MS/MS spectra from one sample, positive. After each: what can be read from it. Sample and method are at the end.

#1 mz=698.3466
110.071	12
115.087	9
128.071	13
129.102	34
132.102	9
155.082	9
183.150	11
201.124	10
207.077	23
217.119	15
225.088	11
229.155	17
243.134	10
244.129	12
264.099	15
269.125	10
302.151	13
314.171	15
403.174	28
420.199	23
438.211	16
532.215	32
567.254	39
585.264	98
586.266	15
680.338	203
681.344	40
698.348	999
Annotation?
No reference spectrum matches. Ranked ion formulas (unconfirmed): C35H46F2N7O6+ (100% of fragment height); C33H52N3O13+ (100% of fragment height). If right, neutral C35H45F2N7O6, [M+H]+. Under C35H46F2N7O6+: main product ions: 680.338 C35H44F2N7O5+, 532.215 C31H31FNO6+, 244.129 C10H18N3O4+, 229.155 C11H21N2O3+, 217.119 C9H17N2O4+, 207.077 C10H11N2O3+, 201.124 C9H17N2O3+, 183.150 C10H19N2O+, 155.082 C7H11N2O2+, 132.102 C6H14NO2+, 129.102 C6H13N2O+, 128.071 C6H10NO2+, 115.087 C5H11N2O+, 110.071 C5H8N3+. Mass differences fit H2O to 680.338. Observed at 2.3 min.

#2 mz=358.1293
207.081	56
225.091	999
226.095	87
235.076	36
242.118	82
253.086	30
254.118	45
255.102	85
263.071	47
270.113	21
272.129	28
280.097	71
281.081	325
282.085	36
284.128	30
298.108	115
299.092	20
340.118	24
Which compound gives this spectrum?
Likely metal adduct ion. (p = 0.59). Observed at 2.8 min.

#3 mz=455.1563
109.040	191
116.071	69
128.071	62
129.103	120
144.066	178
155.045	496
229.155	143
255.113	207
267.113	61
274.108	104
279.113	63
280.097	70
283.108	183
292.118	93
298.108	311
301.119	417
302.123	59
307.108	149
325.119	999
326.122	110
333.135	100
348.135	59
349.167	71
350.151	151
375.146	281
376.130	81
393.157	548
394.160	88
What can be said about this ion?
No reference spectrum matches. Ranked ion formulas (unconfirmed): C22H23N4O7+ (97% of fragment height); C20H28N2O8P+ (97% of fragment height). If right, neutral C22H22N4O7, [M+H]+. Under C22H23N4O7+: main product ions: 393.157 C21H21N4O4+, 376.130 C21H18N3O4+, 350.151 C20H20N3O3+, 349.167 C20H21N4O2+, 348.135 C20H18N3O3+, 325.119 C18H17N2O4+, 307.108 C18H15N2O3+, 301.119 C16H17N2O4+, 298.108 C17H16NO4+, 292.118 C15H18NO5+, 283.108 C16H15N2O3+, 280.097 C17H14NO3+, 279.113 C17H15N2O2+, 274.108 C15H16NO4+, 267.113 C16H15N2O2+, 255.113 C15H15N2O2+, 155.045 C6H7N2O3+, 144.066 C6H10NO3+, 129.103 C6H13N2O+, 128.071 C6H10NO2+, 116.071 C5H10NO2+, 109.040 C5H5N2O+. Observed at 2.8 min.

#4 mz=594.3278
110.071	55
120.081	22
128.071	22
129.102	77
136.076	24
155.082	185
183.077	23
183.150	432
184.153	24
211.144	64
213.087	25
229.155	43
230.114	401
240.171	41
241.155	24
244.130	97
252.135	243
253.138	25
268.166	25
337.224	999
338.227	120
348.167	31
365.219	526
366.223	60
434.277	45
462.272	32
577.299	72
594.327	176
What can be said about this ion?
Tentatively CCC(C)C(NC(=O)C1CCCN1C(=O)CNC(=O)C1CCCN1)C(=O)N1CCCC1C(=O)NC(CC(N)=O)C(=O)O or a related isomer (C27H43N7O8, [M+H]+). (p = 0.67). Observed at 2.1 min.
Ranked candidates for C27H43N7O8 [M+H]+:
  CCC(C)C(NC(=O)C1CCCN1C(=O)CNC(=O)C1CCCN1)C(=O)N1CCCC1C(=O)NC(CC(N)=O)C(=O)O (0.67)
  CC(C)CC(NC(=O)C1CCCN1C(=O)CNC(=O)C1CCCN1)C(=O)N1CCCC1C(=O)NC(CC(N)=O)C(=O)O (in silico) (0.04)
  none of these (0.29)
Peaks:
  594.327: precursor
  577.299: C27H41N6O8+ loss of NH3
  252.135: C12H18N3O3+
  244.130: C10H18N3O4+
  240.171: C12H22N3O2+
  230.114: C9H16N3O4+
  229.155: C11H21N2O3+
  211.144: C11H19N2O2+
  183.150: C10H19N2O+
  155.082: C7H11N2O2+
  129.102: C6H13N2O+
  110.071: C5H8N3+

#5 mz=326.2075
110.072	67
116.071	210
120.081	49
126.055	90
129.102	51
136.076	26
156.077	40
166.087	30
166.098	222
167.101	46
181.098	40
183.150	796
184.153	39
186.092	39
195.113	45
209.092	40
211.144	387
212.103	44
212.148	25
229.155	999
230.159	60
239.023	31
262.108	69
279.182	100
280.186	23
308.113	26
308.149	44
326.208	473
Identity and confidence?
Tentatively Pro-Pro-Ile, CCC(C)C(NC(=O)C1CCCN1C(=O)C1CCCN1)C(=O)O or a related isomer (C16H27N3O4, [M+H]+). Class: Polypeptides. (p = 0.51). Observed at 1.8 min.
Ranked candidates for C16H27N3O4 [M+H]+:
  Pro-Ile-Pro, CCC(C)C(NC(=O)C1CCCN1)C(=O)N1CCCC1C(=O)O (0.20)
  Pro-Pro-Ile, CCC(C)C(NC(=O)C1CCCN1C(=O)C1CCCN1)C(=O)O (0.11)
  Pro-Leu-Pro, CC(C)CC(NC(=O)C1CCCN1)C(=O)N1CCCC1C(=O)O (0.08)
  Pro-Pro-Leu, CC(C)CC(NC(=O)C1CCCN1C(=O)C1CCCN1)C(=O)O (0.05)
  none of these (0.56)
Peaks:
  326.208: precursor
  229.155: C11H21N2O3+ loss of C5H7NO
  212.103: C9H14N3O3+
  211.144: C11H19N2O2+
  209.092: C10H13N2O3+
  195.113: C10H15N2O2+
  183.150: C10H19N2O+
  181.098: C9H13N2O2+
  166.098: C8H12N3O+
  129.102: C6H13N2O+
  126.055: C6H8NO2+
  120.081: C8H10N+
  116.071: C5H10NO2+
  110.072: C5H8N3+

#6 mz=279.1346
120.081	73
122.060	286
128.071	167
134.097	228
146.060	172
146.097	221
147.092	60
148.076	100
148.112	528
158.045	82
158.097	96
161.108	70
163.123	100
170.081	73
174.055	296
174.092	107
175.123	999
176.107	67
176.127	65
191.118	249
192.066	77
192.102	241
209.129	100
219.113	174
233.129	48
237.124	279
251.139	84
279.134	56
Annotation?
C14H19N2O4+; most likely C14H18N2O4 as [M+H]+. No structure assigned. (p = 0.82). Observed at 2.3 min.
Peaks:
  279.134: precursor
  251.139: C13H19N2O3+ loss of CO
  237.124: C12H17N2O3+ loss of C2H2O
  233.129: C13H17N2O2+ loss of CH2O2
  219.113: C12H15N2O2+ loss of C2H4O2
  209.129: C11H17N2O2+ loss of C3H2O2
  192.102: C11H14NO2+ loss of C3H5NO2
  192.066: C10H10NO3+ loss of C4H9NO
  191.118: C11H15N2O+ loss of C3H4O3
  176.107: C11H14NO+
  175.123: C11H15N2+
  174.092: C11H12NO+
  174.055: C10H8NO2+
  170.081: C8H12NO3+
  163.123: C10H15N2+
  161.108: C10H13N2+
  158.097: C11H12N+
  158.045: C6H8NO4+
  148.112: C10H14N+
  148.076: C9H10NO+
  147.092: C9H11N2+
  146.097: C10H12N+
  146.060: C9H8NO+
  134.097: C9H12N+
  128.071: C6H10NO2+
  122.060: C7H8NO+
  120.081: C8H10N+

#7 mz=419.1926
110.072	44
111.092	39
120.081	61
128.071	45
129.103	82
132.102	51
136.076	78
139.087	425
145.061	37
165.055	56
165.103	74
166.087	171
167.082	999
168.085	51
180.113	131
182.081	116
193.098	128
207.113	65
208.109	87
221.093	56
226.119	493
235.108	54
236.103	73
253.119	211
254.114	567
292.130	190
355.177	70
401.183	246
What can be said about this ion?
C20H27N4O6+; most likely C20H26N4O6 as [M+H]+. No structure assigned. (p = 0.90). Observed at 1.8 min.
Peaks:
  401.183: C20H25N4O5+ loss of H2O
  355.177: C19H23N4O3+ loss of CH2O2 + H2O
  292.130: C14H18N3O4+
  254.114: C11H16N3O4+
  253.119: C12H17N2O4+
  236.103: C11H14N3O3+
  235.108: C12H15N2O3+
  226.119: C10H16N3O3+
  221.093: C11H13N2O3+
  208.109: C10H14N3O2+
  207.113: C11H15N2O2+
  193.098: C10H13N2O2+
  182.081: C9H12NO3+
  180.113: C9H14N3O+
  167.082: C8H11N2O2+
  166.087: C9H12NO2+
  165.103: C9H13N2O+
  165.055: C9H9O3+
  139.087: C7H11N2O+
  136.076: C8H10NO+
  132.102: C6H14NO2+
  129.103: C6H13N2O+
  128.071: C6H10NO2+
  120.081: C8H10N+
  110.072: C5H8N3+

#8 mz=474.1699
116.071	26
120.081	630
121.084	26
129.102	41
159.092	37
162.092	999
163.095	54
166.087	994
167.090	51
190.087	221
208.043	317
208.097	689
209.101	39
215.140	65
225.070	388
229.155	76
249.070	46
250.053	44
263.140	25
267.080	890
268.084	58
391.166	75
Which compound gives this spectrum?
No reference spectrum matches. Ranked ion formulas (unconfirmed): C23H28N3O6S+ (100% of fragment height). Small ions: 120.081 C8H10N+. Commonly read as 120.081 (phenylalanine immonium), though other structures fit. Observed at 2.6 min.

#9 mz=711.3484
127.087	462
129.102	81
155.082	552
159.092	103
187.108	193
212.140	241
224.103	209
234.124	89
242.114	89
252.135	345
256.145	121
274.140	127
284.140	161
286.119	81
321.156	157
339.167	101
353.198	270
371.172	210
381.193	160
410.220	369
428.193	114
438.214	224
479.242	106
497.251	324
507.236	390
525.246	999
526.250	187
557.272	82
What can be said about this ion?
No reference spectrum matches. No formula scored well. Small ions: 159.092 C10H11N2+. Observed at 2.8 min.

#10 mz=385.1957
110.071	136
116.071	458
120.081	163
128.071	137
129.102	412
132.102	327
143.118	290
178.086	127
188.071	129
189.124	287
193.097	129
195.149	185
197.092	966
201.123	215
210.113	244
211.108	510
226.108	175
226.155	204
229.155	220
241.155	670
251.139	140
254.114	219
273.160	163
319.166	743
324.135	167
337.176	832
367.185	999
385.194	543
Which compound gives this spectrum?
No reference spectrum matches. Ranked ion formulas (unconfirmed): C18H29N2O7+ (93% of fragment height). If right, neutral C18H28N2O7, [M+H]+. Under C18H29N2O7+: assigned ions: 367.185 C18H27N2O6+, 337.176 C17H25N2O5+, 319.166 C17H23N2O4+, 273.160 C16H21N2O2+, 251.139 C13H19N2O3+, 241.155 C12H21N2O3+, 229.155 C11H21N2O3+, 226.108 C11H16NO4+, 211.108 C10H15N2O3+, 210.113 C11H16NO3+, 201.123 C9H17N2O3+, 197.092 C9H13N2O3+, 195.149 C11H19N2O+, 193.097 C10H13N2O2+, 189.124 C8H17N2O3+, 188.071 C11H10NO2+, 178.086 C10H12NO2+, 143.118 C7H15N2O+, 132.102 C6H14NO2+, 129.102 C6H13N2O+, 128.071 C6H10NO2+, 120.081 C8H10N+, 116.071 C5H10NO2+. Mass differences fit H2O to 367.185. Observed at 2.6 min.

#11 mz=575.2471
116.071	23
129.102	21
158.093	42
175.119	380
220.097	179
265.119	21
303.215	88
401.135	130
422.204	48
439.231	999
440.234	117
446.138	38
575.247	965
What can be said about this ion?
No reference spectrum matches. Ranked ion formulas (unconfirmed): C29H36N4NaO7+ (100% of fragment height). Observed at 3.0 min.

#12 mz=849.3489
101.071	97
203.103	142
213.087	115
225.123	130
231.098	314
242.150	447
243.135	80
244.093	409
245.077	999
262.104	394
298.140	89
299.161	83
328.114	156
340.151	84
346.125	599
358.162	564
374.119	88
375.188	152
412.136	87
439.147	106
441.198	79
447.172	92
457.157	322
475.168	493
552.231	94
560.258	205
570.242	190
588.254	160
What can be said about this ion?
Tentative composition C33H53N8O18+. (p = 0.61). Observed at 1.6 min.
Peaks:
  242.150: C11H20N3O3+
  231.098: C9H15N2O5+
  225.123: C11H17N2O3+
  213.087: C9H13N2O4+
  203.103: C8H15N2O4+
  101.071: C4H9N2O+

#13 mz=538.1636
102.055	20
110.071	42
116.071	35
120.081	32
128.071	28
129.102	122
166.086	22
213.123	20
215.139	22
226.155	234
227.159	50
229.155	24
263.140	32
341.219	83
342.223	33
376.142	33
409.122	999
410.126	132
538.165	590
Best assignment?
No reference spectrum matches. No formula scored well. Mass differences fit C5H7NO3 to 409.122. Small ions: 129.102 C6H13N2O+. Observed at 2.6 min.

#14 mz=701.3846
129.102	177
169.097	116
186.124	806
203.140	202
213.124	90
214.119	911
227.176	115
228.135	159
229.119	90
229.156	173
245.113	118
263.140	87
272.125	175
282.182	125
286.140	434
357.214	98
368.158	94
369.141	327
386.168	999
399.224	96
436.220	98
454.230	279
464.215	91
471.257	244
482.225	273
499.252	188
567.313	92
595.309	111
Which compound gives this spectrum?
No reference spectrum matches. No formula scored well. Observed at 3.0 min.

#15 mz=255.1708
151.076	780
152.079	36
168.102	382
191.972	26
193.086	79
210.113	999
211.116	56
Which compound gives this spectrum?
C13H23N2O3+; most likely C13H19NO3 as [M+NH4]+. No structure assigned. (p = 0.84). Observed at 2.3 min.
Ranked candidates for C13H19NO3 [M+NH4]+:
  CCCC(=O)NCCc1ccc(O)c(OC)c1 (in silico) (0.15)
  COc1cc(CCNC(=O)C(C)C)ccc1O (in silico) (0.06)
  none of these (0.79)
Peaks:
  210.113: C11H16NO3+ loss of C2H7N
  168.102: C9H14NO2+ loss of C4H9NO
  151.076: C9H11O2+

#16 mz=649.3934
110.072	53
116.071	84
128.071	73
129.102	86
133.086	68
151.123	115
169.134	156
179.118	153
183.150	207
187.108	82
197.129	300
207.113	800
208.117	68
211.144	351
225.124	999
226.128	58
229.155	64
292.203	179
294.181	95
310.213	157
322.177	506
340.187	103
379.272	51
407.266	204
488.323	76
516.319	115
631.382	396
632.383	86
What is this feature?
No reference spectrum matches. Ranked ion formulas (unconfirmed): C32H53N6O8+ (97% of fragment height). Mass differences fit H2O to 631.382. Small ions: 151.123 C9H15N2+, 133.086 C6H13O3+, 128.071 C6H10NO2+, 116.071 C5H10NO2+. Observed at 2.9 min.

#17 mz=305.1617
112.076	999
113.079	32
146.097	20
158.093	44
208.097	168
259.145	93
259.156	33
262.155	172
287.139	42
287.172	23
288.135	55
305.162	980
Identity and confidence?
Tentative composition C15H21N4O3+. (p = 0.51). Observed at 2.1 min.
Peaks:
  305.162: precursor
  288.135: C15H18N3O3+ loss of NH3
  262.155: C14H20N3O2+ loss of HNCO
  208.097: C11H14NO3+ loss of C4H7N3
  158.093: C6H12N3O2+
  112.076: C6H10NO+

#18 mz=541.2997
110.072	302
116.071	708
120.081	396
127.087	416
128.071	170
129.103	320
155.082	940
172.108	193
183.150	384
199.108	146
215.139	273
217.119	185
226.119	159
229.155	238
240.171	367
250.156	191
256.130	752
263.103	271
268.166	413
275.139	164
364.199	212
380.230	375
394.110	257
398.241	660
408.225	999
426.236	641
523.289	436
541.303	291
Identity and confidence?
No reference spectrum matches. Ranked ion formulas (unconfirmed): C27H42N4NaO6+ (96% of fragment height). Mass differences fit H2O to 523.289. Small ions: 129.103 C6H13N2O+, 120.081 C8H10N+, 116.071 C5H10NO2+. Commonly read as 120.081 (phenylalanine immonium), though other structures fit. Observed at 2.1 min.

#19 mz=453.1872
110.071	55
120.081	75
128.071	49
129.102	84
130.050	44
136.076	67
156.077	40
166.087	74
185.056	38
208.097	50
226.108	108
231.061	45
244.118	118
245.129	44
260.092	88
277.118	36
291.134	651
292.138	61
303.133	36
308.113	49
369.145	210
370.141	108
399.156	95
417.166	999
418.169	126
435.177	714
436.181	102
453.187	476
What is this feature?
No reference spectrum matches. Ranked ion formulas (unconfirmed): C21H29N2O9+ (88% of fragment height); C22H25N6O5+ (88% of fragment height). If right, neutral C21H28N2O9, [M+H]+. Under C21H29N2O9+: main product ions: 435.177 C21H27N2O8+, 417.166 C21H25N2O7+, 399.156 C21H23N2O6+, 369.145 C20H21N2O5+, 308.113 C15H18NO6+, 291.134 C15H19N2O4+, 260.092 C14H14NO4+, 245.129 C14H17N2O2+, 244.118 C11H18NO5+, 231.061 C8H11N2O6+, 226.108 C11H16NO4+, 208.097 C11H14NO3+, 166.087 C9H12NO2+, 136.076 C8H10NO+, 130.050 C5H8NO3+, 129.102 C6H13N2O+, 128.071 C6H10NO2+, 120.081 C8H10N+. Mass differences fit H2O to 435.177, 2 H2O to 417.166, C6H10O5 to 291.134. Observed at 1.6 min.

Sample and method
Organism: Streptomyces sp.
Acquired on: Q Exactive
Extract: methanol
Method: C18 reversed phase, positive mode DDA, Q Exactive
Medium: ISP-2 agar
Material: culture extract
Time: 14 days
Title: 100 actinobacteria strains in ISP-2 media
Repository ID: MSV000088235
